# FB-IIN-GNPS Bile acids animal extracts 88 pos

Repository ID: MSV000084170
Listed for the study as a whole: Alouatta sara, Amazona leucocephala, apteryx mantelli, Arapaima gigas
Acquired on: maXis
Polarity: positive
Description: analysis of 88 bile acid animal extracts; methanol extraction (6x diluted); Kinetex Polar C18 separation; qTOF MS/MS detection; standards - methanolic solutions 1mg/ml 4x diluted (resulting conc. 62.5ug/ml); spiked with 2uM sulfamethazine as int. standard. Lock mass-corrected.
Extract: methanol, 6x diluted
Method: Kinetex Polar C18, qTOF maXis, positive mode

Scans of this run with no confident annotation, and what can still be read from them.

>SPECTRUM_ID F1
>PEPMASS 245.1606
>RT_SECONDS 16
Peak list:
(98.0627,7)
(109.0774,6)
(112.0746,24)
(114.0905,18) C6H12NO+
(115.0865,29) C5H11N2O+
(116.0697,71) C5H10NO2+
(117.0753,6)
(133.0923,6)
(140.0699,6) C7H10NO2+
(157.0945,20)
(158.0820,100)
(158.1289,22) C7H16N3O+ loss of C3H5NO2
(159.0831,7)
(161.0790,6)
(172.1073,26) C7H14N3O2+ loss of C3H7NO
(173.1114,6)
(175.1076,14) C7H15N2O3+ loss of C3H6N2
(176.1062,6)
(203.1503,35) C8H19N4O2+ loss of C2H2O
(204.1585,5)
(214.1200,10)
(245.1599,43) precursor
END
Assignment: C10H21N4O3+; most likely C10H20N4O3 as [M+H]+. No structure assigned. Class: Carboxylic acids and derivatives.
Structure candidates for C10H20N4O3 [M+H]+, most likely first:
  CN=C(NC)NCCCC(NC(C)=O)C(=O)O (in silico) (0.17)
  other (0.83)

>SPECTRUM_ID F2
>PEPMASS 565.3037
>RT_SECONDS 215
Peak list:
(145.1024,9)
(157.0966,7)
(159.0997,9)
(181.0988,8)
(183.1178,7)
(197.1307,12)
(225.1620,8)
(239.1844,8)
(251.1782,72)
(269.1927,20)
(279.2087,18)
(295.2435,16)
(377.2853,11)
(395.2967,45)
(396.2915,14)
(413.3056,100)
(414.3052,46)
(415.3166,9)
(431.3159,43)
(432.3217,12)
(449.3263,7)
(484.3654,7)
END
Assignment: Ion formula C27H49O10S+; adduct and structure open. This ion alone may not settle the call.

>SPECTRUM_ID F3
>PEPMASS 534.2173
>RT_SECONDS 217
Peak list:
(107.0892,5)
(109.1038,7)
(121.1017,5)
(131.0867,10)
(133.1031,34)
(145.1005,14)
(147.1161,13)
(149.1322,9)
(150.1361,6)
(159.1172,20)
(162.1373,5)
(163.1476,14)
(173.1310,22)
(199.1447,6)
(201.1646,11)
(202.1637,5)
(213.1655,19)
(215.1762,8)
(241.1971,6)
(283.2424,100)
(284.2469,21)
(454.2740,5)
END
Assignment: Small ions: 163.1476 C12H19+, 159.1172 C12H15+, 149.1322 C11H17+, 147.1161 C11H15+, 145.1005 C11H13+, 121.1017 C9H13+. Formula: undetermined. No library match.

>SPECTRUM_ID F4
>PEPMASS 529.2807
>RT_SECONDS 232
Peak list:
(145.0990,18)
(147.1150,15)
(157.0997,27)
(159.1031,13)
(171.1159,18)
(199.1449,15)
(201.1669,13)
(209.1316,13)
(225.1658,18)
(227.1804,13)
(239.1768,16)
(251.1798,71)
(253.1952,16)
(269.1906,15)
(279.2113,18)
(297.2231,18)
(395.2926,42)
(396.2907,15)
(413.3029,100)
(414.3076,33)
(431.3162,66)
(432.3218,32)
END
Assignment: Best ion formula, uncertain: C27H45O8S+.

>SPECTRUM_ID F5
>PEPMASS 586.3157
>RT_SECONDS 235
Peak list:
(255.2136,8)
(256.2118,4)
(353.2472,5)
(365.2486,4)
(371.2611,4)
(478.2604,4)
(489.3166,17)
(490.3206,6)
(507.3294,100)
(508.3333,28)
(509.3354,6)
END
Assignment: Candidate ion formulas, none certain: C28H48N3O8S+ 0.16. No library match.

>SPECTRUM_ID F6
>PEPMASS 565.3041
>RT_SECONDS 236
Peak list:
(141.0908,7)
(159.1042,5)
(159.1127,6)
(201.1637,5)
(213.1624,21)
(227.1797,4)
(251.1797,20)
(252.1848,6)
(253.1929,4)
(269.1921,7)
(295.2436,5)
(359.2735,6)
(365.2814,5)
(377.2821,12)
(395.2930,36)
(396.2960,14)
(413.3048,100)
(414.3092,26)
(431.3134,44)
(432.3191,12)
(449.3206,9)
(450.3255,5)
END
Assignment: Ion formula C27H49O10S+; adduct and structure open. This ion alone may not settle the call.

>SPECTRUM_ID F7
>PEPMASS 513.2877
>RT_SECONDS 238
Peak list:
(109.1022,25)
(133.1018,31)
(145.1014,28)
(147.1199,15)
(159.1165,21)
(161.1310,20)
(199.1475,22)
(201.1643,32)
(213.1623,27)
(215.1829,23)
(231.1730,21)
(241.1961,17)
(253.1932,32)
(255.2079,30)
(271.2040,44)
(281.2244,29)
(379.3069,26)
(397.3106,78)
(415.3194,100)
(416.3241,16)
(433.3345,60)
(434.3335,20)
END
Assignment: Small ions: 159.1165 C12H15+, 145.1014 C11H13+. Formula: undetermined. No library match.

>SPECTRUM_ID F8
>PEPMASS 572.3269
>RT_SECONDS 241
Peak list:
(154.0916,5)
(208.0614,6)
(218.0525,4)
(236.0588,35) C8H14NO5S+
(250.1093,4)
(251.1794,13) C19H23+
(253.1967,10)
(254.1960,7)
(269.1893,8) C19H25O+
(271.2056,12) C19H27O+
(283.2423,5) C21H31+
(375.2654,6)
(393.2754,8)
(471.3129,7) C26H47O5S+
(472.3129,7)
(489.3211,100) C29H45O6+ loss of H5NO2S
(490.3223,68)
(491.3247,14)
(500.2865,6)
(503.2842,4)
(520.3109,4)
(536.3173,6)
END
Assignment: Ion formula C29H50NO8S+; adduct and structure open. This scan alone may not settle the call.

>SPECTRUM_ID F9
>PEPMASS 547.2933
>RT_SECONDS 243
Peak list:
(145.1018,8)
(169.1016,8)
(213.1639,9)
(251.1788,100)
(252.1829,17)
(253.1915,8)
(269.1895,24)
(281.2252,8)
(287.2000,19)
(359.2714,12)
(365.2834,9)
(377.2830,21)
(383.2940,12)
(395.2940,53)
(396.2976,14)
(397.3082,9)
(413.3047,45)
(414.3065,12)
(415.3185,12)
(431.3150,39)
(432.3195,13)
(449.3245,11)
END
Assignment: Small ions: 169.1016 C13H13+. Formula: undetermined. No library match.

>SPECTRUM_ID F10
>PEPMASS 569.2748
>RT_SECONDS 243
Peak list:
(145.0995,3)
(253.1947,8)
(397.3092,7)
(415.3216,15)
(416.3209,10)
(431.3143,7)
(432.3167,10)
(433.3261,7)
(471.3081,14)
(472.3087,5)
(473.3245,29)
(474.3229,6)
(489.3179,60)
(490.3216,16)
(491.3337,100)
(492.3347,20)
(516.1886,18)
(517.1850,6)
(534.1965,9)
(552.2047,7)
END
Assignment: Ion formula C27H46NaO9S+; adduct and structure open. This ion alone may not settle the call. Some main peaks are unassigned, so the spectrum may be mixed.

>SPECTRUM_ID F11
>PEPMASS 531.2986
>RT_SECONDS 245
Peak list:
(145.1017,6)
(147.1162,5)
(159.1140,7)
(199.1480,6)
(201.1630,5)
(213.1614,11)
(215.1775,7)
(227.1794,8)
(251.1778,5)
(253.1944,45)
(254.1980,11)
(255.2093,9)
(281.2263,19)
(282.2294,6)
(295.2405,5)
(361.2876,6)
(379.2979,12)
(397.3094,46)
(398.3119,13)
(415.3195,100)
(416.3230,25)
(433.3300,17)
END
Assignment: Best ion formula, uncertain: C27H47O8S+. This ion alone may not settle the call. Some main peaks are unassigned, so the spectrum may be mixed.

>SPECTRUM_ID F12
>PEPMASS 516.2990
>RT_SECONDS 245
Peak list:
(145.1016,21) C11H13+
(159.1146,19)
(171.1157,19) C13H15+
(173.1325,18) C13H17+
(199.1484,30) C15H19+
(208.0627,29) C7H14NO4S+
(213.1631,36) C16H21+
(215.1782,24) C16H23+
(227.1431,20) C16H19O+
(227.1786,23) C17H23+
(253.1949,88) C19H25+
(254.1982,33)
(255.2086,20)
(281.2265,44) C21H29+
(282.2300,20)
(319.2402,20) C24H31+
(337.2519,49) C24H33O+
(397.3102,70)
(398.3124,38)
(415.3207,100)
(416.3229,51)
(462.2672,43) C26H40NO4S+ loss of 3 H2O
END
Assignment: Ion formula C26H46NO7S+; adduct and structure open. Class: Steroids and steroid derivatives.

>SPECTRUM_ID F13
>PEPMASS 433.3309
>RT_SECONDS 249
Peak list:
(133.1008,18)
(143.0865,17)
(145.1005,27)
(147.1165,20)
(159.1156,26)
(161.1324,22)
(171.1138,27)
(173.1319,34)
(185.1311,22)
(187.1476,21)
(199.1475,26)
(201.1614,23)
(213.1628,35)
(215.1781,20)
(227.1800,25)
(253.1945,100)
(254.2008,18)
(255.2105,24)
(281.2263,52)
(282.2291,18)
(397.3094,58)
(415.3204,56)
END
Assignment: Ion formula C27H45O4+; adduct and structure open.

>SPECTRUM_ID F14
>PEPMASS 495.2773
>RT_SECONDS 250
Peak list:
(145.1006,24) C11H13+
(157.1020,13)
(159.1153,21)
(161.1327,19) C12H17+
(171.1166,14) C13H15+
(173.1322,14) C13H17+
(185.1313,12) C14H17+
(187.1474,19) C14H19+
(199.1475,23) C15H19+
(201.1634,21) C15H21+
(213.1629,31) C16H21+
(215.1779,22)
(227.1788,23) C17H23+
(253.1942,83) C19H25+
(255.2104,23) C19H27+
(281.2257,49) C21H29+
(282.2269,17)
(379.2982,23)
(397.3075,84)
(398.3140,25)
(415.3201,100) C27H43O3+ loss of SO3
(416.3230,29)
END
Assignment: C27H43O6S+; most likely C27H46O8S as [M+H-2H2O]+. No structure assigned. Class: Steroids and steroid derivatives.
Structure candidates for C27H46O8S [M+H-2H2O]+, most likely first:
  CC(CCC1OCC1COS(=O)(=O)O)C1CCC2C3C(O)CC4CC(O)CCC4(C)C3CC(O)C12C (in silico) (0.08)
  CC(COS(=O)(=O)O)C(=O)CCC(C)C1CCC2C3C(O)CC4CC(O)CCC4(C)C3CC(O)C12C (in silico) (0.03)
  other (0.89)

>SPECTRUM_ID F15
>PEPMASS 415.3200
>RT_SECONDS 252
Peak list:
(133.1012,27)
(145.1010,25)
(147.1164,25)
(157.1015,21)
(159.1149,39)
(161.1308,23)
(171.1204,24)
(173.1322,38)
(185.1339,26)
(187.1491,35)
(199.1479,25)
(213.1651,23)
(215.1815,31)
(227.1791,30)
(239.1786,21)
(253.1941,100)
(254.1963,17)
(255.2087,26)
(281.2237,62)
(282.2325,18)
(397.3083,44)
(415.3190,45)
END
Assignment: Ion formula C27H43O3+; adduct and structure open.

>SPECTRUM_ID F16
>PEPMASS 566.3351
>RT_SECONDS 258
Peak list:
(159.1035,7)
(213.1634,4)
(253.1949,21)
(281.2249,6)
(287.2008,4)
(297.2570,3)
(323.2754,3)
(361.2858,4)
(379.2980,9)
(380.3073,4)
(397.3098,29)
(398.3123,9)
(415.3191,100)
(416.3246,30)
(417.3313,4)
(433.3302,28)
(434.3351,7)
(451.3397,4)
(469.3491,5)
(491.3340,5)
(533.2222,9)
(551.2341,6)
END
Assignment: Ion formula C27H52NO9S+; adduct and structure open. This ion alone may not settle the call.

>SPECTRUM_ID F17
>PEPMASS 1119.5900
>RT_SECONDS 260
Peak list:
(415.3182,61)
(416.3261,9)
(433.3321,64)
(434.3322,13)
(451.3414,13)
(469.3516,25)
(470.3472,11)
(473.3235,71)
(474.3269,25)
(486.3760,20)
(487.3795,11)
(491.3336,100)
(492.3376,29)
(531.2980,7)
(549.3076,10)
(566.3356,14)
(571.2894,64)
(572.2947,23)
(574.3398,10)
(959.6749,14)
(1039.6332,19) C54H96NaO15S+ loss of SO3
(1040.6322,13)
END
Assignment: Best ion formula, uncertain: C54H96NaO18S2+. Class: Steroids and steroid derivatives.

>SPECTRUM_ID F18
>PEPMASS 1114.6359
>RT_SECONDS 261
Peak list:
(415.3179,38)
(416.3235,15)
(433.3303,100) C27H45O4+
(434.3323,25)
(451.3425,29)
(469.3535,83)
(470.3474,24)
(473.3252,29)
(486.3766,58)
(487.3854,18)
(491.3332,54) C33H47OS+
(495.2751,11)
(513.2850,15)
(531.2978,13)
(549.3098,21)
(566.3365,59)
(567.3376,24)
(571.2952,15)
(937.7014,13)
(1017.6659,13) C54H97O17+ loss of H3NOS2
(1018.6731,9)
(1039.6394,14) C53H99O15S2+ loss of CHNO3
END
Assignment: Best ion formula, uncertain: C54H100NO18S2+. This ion alone may not settle the call.

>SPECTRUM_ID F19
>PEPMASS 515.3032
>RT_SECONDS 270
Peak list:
(105.0709,22)
(145.1004,31) C11H13+
(157.1000,25) C12H13+
(159.1165,38) C12H15+
(161.1294,19)
(199.1488,32) C15H19+
(201.1613,25)
(213.1650,36)
(215.1786,22) C16H23+
(253.1948,71) C19H25+
(281.2225,24)
(363.3057,26)
(367.2979,65) C26H39O+
(385.3101,100) C26H41O2+
(397.3076,20)
(403.3213,19) C26H43O3+
(415.3178,20)
(436.3099,17)
(443.2592,63) C27H39O3S+ loss of H8O4
(444.2643,21)
(461.2701,95) C27H41O4S+ loss of 3 H2O
(462.2778,30) C27H42O4S+•
END
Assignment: Best ion formula, uncertain: C27H47O7S+.

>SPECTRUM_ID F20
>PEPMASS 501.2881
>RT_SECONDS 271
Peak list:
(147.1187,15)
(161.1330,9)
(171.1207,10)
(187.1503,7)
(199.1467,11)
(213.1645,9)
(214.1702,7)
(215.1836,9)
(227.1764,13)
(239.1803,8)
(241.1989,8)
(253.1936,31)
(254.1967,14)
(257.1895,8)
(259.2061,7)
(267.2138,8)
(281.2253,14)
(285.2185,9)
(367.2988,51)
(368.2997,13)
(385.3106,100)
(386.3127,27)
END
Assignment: Ion formula C26H45O7S+; adduct and structure open.

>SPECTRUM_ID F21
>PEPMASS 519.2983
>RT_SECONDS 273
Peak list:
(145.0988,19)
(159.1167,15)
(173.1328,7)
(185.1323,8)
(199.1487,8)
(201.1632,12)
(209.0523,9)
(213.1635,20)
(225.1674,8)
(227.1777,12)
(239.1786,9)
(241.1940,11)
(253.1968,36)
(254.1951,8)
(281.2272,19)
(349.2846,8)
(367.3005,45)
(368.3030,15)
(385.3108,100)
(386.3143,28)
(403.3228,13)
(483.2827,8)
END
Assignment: Ion formula C26H47O8S+; adduct and structure open.

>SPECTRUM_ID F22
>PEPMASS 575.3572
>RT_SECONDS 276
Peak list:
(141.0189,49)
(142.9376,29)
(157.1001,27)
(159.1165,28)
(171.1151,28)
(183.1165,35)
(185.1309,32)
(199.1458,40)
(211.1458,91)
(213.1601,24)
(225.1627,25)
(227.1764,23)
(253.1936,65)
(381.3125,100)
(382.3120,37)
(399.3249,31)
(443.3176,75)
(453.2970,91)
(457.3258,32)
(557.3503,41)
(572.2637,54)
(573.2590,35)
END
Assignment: Ion formula C33H51O8+; adduct and structure open.
